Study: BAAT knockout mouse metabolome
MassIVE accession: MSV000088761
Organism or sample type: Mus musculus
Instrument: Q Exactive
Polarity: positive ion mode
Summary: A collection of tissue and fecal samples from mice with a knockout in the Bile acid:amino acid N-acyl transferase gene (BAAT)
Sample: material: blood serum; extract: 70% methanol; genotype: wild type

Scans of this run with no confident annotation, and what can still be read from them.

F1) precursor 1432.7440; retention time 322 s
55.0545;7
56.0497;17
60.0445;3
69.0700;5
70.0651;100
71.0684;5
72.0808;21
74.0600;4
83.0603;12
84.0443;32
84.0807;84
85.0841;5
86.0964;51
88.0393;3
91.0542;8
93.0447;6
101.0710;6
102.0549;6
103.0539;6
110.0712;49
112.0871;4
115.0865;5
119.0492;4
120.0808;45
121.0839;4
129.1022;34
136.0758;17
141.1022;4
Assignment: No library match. No confident formula. Low-mass fragments fit 129.1022 C6H13N2O+, 110.0712 C5H8N3+, 86.0964 C5H12N+, 84.0807 C5H10N+, 70.0651 C4H8N+.

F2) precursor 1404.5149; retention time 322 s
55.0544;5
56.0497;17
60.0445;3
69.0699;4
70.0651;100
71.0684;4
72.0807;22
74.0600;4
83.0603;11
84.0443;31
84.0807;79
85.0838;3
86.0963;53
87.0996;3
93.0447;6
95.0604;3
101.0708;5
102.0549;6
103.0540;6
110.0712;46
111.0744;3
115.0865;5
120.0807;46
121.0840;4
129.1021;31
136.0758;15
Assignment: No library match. No confident formula. Low-mass fragments fit 129.1021 C6H13N2O+, 110.0712 C5H8N3+, 86.0963 C5H12N+, 84.0807 C5H10N+, 70.0651 C4H8N+.

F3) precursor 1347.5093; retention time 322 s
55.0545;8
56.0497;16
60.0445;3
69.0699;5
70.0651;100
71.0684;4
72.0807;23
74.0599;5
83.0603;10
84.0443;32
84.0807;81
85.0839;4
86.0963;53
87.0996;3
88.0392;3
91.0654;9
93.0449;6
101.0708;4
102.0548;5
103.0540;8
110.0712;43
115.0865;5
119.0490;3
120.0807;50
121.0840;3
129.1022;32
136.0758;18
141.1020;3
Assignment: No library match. No confident formula. Low-mass fragments fit 129.1022 C6H13N2O+, 110.0712 C5H8N3+, 86.0963 C5H12N+, 84.0807 C5H10N+, 70.0651 C4H8N+.

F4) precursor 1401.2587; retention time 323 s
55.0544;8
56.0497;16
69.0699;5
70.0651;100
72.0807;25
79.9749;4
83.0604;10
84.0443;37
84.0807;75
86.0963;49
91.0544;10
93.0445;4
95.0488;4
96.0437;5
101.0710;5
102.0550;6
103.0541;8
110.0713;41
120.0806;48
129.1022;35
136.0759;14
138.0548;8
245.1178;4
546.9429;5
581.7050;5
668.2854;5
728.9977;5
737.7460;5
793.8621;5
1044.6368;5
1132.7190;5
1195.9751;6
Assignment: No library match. No confident formula. Low-mass fragments fit 110.0713 C5H8N3+, 86.0963 C5H12N+, 84.0807 C5H10N+, 84.0443 C4H6NO+, 70.0651 C4H8N+.

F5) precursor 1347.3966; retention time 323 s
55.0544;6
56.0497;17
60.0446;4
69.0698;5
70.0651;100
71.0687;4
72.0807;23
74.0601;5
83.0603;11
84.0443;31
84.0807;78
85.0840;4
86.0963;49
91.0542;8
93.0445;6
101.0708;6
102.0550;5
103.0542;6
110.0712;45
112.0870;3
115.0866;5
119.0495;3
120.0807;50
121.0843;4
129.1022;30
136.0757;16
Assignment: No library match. No confident formula. Low-mass fragments fit 110.0712 C5H8N3+, 86.0963 C5H12N+, 84.0807 C5H10N+, 84.0443 C4H6NO+, 70.0651 C4H8N+.

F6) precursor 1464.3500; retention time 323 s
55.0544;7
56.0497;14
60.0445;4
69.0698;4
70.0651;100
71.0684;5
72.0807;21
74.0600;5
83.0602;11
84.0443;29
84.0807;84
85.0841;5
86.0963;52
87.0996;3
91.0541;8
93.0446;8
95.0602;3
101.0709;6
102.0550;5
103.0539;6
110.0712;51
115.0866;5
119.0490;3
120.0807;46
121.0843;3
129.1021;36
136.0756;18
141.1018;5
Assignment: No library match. No confident formula. Low-mass fragments fit 129.1021 C6H13N2O+, 110.0712 C5H8N3+, 86.0963 C5H12N+, 84.0807 C5H10N+, 70.0651 C4H8N+.

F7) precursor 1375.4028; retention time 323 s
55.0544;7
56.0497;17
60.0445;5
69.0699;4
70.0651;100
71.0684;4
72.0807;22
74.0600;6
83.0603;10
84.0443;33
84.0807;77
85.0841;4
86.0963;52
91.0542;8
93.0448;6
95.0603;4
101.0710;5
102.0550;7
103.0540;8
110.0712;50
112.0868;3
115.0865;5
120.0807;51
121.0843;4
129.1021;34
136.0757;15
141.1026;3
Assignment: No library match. No confident formula. Low-mass fragments fit 129.1021 C6H13N2O+, 110.0712 C5H8N3+, 86.0963 C5H12N+, 84.0807 C5H10N+, 70.0651 C4H8N+.

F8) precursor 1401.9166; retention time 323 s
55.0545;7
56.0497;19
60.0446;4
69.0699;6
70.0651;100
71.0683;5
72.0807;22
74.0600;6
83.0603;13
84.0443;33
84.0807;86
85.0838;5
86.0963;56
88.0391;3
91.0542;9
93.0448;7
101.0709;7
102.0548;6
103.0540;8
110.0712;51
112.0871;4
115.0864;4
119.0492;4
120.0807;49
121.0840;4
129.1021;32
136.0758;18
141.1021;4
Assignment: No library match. No confident formula. Low-mass fragments fit 110.0712 C5H8N3+, 86.0963 C5H12N+, 84.0807 C5H10N+, 84.0443 C4H6NO+, 70.0651 C4H8N+.

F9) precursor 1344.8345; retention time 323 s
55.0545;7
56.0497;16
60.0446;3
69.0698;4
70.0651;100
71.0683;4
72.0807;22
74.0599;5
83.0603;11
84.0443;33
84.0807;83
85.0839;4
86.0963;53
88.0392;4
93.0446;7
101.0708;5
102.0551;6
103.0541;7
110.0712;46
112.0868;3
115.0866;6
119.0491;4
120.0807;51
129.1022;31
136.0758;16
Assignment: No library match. No confident formula. Low-mass fragments fit 110.0712 C5H8N3+, 86.0963 C5H12N+, 84.0807 C5H10N+, 84.0443 C4H6NO+, 70.0651 C4H8N+.

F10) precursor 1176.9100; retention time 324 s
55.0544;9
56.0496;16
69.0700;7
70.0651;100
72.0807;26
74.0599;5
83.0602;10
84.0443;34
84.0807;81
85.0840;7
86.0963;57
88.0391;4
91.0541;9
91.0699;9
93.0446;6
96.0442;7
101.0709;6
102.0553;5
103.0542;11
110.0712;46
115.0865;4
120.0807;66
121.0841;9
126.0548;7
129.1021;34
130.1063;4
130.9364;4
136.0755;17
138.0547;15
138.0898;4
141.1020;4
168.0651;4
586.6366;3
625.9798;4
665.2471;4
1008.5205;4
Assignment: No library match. No confident formula. Low-mass fragments fit 110.0712 C5H8N3+, 86.0963 C5H12N+, 84.0807 C5H10N+, 84.0443 C4H6NO+, 70.0651 C4H8N+.

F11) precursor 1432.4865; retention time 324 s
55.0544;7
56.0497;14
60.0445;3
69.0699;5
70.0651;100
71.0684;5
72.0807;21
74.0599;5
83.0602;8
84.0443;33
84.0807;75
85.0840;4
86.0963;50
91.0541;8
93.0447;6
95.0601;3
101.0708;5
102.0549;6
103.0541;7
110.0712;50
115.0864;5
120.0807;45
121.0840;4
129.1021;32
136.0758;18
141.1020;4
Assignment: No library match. No confident formula. Low-mass fragments fit 110.0712 C5H8N3+, 86.0963 C5H12N+, 84.0807 C5H10N+, 84.0443 C4H6NO+, 70.0651 C4H8N+.

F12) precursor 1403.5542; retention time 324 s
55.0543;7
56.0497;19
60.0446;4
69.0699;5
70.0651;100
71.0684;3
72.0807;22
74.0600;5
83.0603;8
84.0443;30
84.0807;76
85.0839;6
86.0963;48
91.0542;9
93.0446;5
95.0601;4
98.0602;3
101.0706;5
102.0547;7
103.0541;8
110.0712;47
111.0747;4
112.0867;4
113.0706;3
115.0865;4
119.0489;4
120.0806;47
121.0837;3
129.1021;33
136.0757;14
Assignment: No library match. No confident formula. Low-mass fragments fit 129.1021 C6H13N2O+, 110.0712 C5H8N3+, 86.0963 C5H12N+, 84.0807 C5H10N+, 70.0651 C4H8N+.

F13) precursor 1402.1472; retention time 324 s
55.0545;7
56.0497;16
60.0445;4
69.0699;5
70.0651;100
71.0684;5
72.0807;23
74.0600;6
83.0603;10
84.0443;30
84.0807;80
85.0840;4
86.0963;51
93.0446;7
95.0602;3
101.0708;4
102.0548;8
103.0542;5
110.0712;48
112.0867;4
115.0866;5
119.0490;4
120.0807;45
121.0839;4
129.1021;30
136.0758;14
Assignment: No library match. No confident formula. Low-mass fragments fit 129.1021 C6H13N2O+, 110.0712 C5H8N3+, 86.0963 C5H12N+, 84.0807 C5H10N+, 70.0651 C4H8N+.

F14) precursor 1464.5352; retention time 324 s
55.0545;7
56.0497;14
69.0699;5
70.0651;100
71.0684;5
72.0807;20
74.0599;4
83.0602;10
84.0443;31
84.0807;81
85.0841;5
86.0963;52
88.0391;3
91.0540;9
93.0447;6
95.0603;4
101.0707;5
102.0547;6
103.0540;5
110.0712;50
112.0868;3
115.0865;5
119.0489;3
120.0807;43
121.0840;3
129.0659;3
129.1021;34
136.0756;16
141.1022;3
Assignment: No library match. No confident formula. Low-mass fragments fit 129.1021 C6H13N2O+, 110.0712 C5H8N3+, 86.0963 C5H12N+, 84.0807 C5H10N+, 70.0651 C4H8N+.

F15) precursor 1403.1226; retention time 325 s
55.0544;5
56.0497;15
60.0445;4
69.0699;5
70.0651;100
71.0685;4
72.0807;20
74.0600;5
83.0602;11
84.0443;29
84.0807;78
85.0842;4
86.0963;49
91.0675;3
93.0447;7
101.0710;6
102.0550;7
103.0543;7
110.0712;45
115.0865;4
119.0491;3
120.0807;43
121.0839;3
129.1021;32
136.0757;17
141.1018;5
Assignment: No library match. No confident formula. Low-mass fragments fit 129.1021 C6H13N2O+, 110.0712 C5H8N3+, 86.0963 C5H12N+, 84.0807 C5H10N+, 70.0651 C4H8N+.

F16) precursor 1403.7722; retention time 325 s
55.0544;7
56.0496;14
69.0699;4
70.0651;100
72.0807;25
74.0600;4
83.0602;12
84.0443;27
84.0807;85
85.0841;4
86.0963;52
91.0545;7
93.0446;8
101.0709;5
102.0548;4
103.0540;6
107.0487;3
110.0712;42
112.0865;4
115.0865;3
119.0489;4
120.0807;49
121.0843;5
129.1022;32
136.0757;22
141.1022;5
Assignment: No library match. No confident formula. Low-mass fragments fit 129.1022 C6H13N2O+, 110.0712 C5H8N3+, 86.0963 C5H12N+, 84.0807 C5H10N+, 70.0651 C4H8N+.
